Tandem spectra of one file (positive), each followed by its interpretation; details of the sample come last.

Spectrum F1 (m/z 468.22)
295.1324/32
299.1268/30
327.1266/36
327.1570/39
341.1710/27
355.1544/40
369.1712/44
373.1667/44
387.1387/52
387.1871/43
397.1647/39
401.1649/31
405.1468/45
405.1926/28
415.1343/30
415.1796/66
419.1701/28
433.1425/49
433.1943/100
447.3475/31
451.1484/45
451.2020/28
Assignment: Formula: undetermined. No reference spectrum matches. Observed at 5.8 min.

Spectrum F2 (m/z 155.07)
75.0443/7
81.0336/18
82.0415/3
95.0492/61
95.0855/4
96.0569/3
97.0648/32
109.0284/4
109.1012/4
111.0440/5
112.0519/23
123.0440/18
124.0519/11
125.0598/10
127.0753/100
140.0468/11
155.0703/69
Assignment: Low-mass fragments fit 127.0753 C7H11O2+, 125.0598 C7H9O2+, 123.0440 C7H7O2+, 111.0440 C6H7O2+, 97.0648 C6H9O+, 95.0492 C6H7O+, 81.0336 C5H5O+, 75.0443 C3H7O2+. Formula: undetermined. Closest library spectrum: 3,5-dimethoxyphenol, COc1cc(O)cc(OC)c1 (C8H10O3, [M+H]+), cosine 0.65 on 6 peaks; too weak to name it. Observed at 5.9 min.

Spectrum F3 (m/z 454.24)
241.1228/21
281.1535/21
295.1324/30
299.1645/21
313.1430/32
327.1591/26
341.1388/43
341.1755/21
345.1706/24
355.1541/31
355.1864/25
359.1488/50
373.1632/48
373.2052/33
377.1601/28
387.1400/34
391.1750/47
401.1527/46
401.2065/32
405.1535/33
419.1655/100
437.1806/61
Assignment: Formula: undetermined. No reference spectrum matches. Observed at 6.5 min.

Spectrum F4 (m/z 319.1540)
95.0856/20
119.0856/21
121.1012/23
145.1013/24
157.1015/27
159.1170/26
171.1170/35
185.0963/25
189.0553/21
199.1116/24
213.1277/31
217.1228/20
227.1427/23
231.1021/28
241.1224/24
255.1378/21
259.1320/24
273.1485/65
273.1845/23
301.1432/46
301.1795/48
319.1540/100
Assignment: Low-mass fragments fit 171.1170 C13H15+, 159.1170 C12H15+, 157.1015 C12H13+, 145.1013 C11H13+, 121.1012 C9H13+, 119.0856 C9H11+, 95.0856 C7H11+. Formula: undetermined. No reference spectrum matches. Observed at 7.9 min.

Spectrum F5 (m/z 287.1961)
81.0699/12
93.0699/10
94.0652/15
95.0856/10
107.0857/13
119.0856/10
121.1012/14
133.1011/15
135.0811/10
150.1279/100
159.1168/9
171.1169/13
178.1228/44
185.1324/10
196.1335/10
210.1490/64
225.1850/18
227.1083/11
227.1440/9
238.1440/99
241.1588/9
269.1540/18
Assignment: Low-mass fragments fit 150.1279 C10H16N+, 133.1011 C10H13+, 121.1012 C9H13+, 107.0857 C8H11+, 95.0856 C7H11+, 94.0652 C6H8N+, 93.0699 C7H9+, 81.0699 C6H9+. Formula: undetermined. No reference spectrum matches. Observed at 8.5 min.

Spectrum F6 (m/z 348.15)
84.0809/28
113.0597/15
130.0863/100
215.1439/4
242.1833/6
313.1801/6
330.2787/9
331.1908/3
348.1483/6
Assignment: Low-mass fragments fit 130.0863 C6H12NO2+, 113.0597 C6H9O2+, 84.0809 C5H10N+. Often a marker: 84.0809 (lysine or pipecolate immonium); isomers are possible. Formula: undetermined. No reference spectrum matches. Observed at 8.7 min.

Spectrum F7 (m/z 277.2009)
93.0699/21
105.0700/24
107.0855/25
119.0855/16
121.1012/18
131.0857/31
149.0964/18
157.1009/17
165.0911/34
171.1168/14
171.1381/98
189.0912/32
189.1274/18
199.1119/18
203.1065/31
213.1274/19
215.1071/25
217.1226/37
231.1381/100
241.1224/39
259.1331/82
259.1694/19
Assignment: Low-mass fragments fit 171.1381 C10H19O2+. Formula: undetermined. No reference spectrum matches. Observed at 9.1 min.

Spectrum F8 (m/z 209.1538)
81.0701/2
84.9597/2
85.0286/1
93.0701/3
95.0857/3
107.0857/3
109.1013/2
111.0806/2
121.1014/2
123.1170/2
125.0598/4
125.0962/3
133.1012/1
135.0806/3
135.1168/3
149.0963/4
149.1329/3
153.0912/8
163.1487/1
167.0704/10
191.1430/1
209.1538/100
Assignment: Low-mass fragments fit 163.1487 C12H19+, 149.1329 C11H17+, 149.0963 C10H13O+, 135.1168 C10H15+, 135.0806 C9H11O+, 133.1012 C10H13+, 125.0962 C8H13O+, 125.0598 C7H9O2+, 123.1170 C9H15+, 121.1014 C9H13+, 111.0806 C7H11O+, 109.1013 C8H13+, 107.0857 C8H11+, 95.0857 C7H11+, 93.0701 C7H9+, 85.0286 C4H5O2+, 81.0701 C6H9+. Formula: undetermined. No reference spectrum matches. Observed at 9.6 min.

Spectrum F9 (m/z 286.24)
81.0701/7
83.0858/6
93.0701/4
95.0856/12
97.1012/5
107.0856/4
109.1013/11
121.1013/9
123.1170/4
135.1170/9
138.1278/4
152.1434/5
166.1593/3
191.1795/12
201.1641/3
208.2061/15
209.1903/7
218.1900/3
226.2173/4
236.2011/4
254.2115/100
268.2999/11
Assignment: Low-mass fragments fit 83.0858 C6H11+, 81.0701 C6H9+. Formula: undetermined. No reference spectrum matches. Observed at 10.0 min.

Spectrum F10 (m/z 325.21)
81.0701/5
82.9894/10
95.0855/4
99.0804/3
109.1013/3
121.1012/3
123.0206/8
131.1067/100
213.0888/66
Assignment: Low-mass fragments fit 131.1067 C7H15O2+. Formula: undetermined. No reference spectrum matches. Observed at 10.1 min.

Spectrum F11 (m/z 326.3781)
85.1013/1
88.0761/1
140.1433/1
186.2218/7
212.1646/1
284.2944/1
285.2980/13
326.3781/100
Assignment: Low-mass fragments fit 88.0761 C4H10NO+, 85.1013 C6H13+. Formula: undetermined. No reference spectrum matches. Observed at 11.6 min.

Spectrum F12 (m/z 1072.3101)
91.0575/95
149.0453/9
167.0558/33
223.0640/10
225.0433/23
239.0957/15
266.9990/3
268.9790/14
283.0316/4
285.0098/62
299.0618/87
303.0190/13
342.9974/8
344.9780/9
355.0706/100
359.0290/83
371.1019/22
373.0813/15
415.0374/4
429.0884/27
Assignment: Reads as siloxane background ion. Observed at 11.8 min.

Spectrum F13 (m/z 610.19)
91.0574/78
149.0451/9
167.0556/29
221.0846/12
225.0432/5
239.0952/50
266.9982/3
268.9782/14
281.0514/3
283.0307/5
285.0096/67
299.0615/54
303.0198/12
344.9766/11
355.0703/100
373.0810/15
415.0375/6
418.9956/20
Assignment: Reads as siloxane background ion. Observed at 12.2 min.

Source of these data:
Source given for the study: environmental samples
MS platform: Q Exactive
Sample metadata: setting: coral reef, Moorea; material: reef seawater dissolved organic matter (PPL extract); extract: solid-phase extraction (PPL)
Data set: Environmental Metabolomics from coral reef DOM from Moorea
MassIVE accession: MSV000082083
